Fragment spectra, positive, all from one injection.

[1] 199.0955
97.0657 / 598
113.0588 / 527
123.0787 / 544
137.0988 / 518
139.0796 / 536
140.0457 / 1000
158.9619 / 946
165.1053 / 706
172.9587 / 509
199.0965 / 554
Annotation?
Tentative composition C10H15O4+. This scan alone may not settle the call. Much of the strong signal is not assigned to this ion. Retention time: 67 s.

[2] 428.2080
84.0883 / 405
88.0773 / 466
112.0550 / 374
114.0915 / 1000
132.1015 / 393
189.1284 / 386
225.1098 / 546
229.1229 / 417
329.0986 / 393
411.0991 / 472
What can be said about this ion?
Tentative composition C24H30NO6+. Much of the strong signal is not assigned to this ion. Retention time: 70 s.

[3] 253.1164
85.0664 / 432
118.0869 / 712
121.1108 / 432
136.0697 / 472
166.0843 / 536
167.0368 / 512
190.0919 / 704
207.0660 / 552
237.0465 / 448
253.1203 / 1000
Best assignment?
By mass alone: 118.0869 C5H12NO2+. No confident formula. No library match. Retention time: 71 s.

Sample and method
Sample origin: Homo sapiens
Acquired on: maXis
Study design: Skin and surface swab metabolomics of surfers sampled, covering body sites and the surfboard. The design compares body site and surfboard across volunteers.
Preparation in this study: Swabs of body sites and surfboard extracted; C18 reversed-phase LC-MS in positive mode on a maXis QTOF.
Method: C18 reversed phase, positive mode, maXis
Material: skin swab: Head
Study: Surferbiome Ireland
Repository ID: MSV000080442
